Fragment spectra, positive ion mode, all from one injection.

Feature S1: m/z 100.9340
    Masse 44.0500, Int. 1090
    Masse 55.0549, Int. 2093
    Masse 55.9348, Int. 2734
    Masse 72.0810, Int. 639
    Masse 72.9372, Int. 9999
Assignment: Unknown.

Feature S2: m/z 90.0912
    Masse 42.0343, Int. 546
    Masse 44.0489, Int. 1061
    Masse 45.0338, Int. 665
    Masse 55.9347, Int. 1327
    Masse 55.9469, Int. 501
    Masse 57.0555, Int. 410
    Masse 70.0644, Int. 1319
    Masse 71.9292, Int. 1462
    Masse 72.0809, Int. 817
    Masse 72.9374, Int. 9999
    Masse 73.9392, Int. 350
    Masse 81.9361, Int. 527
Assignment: Composition C4H12NO+; not identified further. Some main peaks are unassigned, so the spectrum may be mixed.

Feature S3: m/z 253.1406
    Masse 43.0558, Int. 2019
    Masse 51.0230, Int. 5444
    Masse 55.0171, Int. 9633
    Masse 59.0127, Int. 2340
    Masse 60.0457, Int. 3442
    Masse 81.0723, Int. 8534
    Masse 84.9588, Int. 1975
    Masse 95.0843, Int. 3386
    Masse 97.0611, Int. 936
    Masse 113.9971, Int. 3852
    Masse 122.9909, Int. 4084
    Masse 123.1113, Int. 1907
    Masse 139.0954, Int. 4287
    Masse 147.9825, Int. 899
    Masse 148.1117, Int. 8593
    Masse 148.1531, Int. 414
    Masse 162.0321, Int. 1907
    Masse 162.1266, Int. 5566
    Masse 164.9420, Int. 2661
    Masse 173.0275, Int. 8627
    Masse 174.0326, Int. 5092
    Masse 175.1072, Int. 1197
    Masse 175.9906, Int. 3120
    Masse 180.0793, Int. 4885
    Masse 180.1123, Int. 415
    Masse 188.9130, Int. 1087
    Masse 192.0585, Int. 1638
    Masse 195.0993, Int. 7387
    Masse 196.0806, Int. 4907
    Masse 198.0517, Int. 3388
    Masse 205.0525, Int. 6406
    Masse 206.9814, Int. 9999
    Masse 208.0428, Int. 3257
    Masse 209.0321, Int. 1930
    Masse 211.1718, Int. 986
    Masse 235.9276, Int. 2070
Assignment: Fragments with one fitting formula: 162.1266 C11H16N+, 148.1117 C10H14N+, 59.0127 C2H3O2+, 55.0171 C3H3O+, 51.0230 C4H3+.

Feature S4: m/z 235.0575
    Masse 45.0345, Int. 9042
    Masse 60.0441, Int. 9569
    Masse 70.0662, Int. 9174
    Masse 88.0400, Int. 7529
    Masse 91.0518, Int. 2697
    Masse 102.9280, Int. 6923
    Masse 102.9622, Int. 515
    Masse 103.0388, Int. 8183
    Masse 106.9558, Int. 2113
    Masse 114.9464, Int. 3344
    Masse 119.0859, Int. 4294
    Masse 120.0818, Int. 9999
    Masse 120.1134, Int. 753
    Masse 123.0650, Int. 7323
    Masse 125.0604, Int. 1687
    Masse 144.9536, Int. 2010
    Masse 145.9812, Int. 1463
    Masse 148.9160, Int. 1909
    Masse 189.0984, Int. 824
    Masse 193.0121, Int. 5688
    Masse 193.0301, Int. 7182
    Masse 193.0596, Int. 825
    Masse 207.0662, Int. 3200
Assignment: Neutral losses: C3H6 to 193.0121. Fragments with one fitting formula: 103.0388 C4H7O3+, 88.0400 C3H6NO2+, 60.0441 C2H6NO+.

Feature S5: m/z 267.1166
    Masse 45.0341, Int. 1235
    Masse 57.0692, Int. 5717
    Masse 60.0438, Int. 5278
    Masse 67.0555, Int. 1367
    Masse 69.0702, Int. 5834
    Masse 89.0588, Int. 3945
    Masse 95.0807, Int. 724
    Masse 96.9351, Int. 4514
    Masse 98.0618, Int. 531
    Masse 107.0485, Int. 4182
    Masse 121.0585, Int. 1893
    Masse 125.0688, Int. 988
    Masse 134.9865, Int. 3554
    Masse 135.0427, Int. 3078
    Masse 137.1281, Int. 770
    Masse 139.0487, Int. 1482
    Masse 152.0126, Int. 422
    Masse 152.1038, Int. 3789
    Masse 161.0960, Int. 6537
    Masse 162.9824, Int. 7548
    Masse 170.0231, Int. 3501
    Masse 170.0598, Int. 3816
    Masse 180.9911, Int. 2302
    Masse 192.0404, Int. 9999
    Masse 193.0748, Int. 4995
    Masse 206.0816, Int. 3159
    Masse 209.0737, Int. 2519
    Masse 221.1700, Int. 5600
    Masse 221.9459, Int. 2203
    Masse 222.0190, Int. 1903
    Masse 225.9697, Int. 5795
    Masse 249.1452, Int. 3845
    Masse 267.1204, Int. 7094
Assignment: Neutral losses: C6H10O4 to 121.0585. Fragments with one fitting formula: 89.0588 C4H9O2+, 69.0702 C5H9+, 60.0438 C2H6NO+, 57.0692 C4H9+, 45.0341 C2H5O+. Possible markers: 89.0588 (polyethylene glycol unit).

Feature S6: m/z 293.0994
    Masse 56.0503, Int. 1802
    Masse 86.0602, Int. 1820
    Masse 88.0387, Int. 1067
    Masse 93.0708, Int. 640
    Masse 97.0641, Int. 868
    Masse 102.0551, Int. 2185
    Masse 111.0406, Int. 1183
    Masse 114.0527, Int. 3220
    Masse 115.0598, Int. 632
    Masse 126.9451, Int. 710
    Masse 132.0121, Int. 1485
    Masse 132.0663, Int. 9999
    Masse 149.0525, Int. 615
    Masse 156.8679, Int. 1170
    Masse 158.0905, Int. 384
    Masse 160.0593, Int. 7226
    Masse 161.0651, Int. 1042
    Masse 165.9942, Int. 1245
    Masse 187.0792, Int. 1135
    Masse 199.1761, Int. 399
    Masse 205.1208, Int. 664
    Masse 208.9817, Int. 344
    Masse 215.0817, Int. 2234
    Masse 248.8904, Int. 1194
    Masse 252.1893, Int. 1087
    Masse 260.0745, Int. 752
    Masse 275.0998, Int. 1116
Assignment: Fragments with one fitting formula: 102.0551 C4H8NO2+, 88.0387 C3H6NO2+, 86.0602 C4H8NO+.

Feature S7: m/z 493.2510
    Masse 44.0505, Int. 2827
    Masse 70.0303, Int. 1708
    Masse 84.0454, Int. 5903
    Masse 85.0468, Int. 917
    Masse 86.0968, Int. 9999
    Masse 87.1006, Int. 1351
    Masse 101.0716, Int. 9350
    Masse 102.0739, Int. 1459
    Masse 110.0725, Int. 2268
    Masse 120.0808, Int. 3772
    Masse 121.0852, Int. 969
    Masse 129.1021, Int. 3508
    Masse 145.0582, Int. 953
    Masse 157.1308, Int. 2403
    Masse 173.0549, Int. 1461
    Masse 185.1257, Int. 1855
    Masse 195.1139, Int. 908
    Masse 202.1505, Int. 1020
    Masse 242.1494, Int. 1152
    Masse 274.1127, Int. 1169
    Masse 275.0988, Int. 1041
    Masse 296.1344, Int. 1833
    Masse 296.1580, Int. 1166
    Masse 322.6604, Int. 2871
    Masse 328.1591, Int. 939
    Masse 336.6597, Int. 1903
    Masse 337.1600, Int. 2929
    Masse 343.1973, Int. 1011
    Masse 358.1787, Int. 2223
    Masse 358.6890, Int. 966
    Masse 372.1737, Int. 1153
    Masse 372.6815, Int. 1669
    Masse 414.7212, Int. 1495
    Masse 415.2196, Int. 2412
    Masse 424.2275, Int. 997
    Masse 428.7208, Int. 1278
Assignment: Fragments with one fitting formula: 173.0549 C6H9N2O4+, 129.1021 C6H13N2O+, 120.0808 C8H10N+, 101.0716 C4H9N2O+, 86.0968 C5H12N+. Possible markers: 120.0808 (phenylalanine immonium), 86.0968 (leucine or isoleucine immonium).

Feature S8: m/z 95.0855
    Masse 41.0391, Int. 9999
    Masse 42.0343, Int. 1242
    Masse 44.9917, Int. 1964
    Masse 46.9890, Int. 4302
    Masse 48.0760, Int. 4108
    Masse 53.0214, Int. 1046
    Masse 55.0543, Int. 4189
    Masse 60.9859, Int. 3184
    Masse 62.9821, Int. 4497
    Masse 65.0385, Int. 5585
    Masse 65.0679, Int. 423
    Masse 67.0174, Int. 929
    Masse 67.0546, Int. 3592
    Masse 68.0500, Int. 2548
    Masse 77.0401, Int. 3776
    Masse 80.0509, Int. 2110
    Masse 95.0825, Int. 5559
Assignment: Composition C7H11+; not identified further.

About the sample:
Source: Homo sapiens
MS platform: 6545 Q-TOF LC/MS
Study: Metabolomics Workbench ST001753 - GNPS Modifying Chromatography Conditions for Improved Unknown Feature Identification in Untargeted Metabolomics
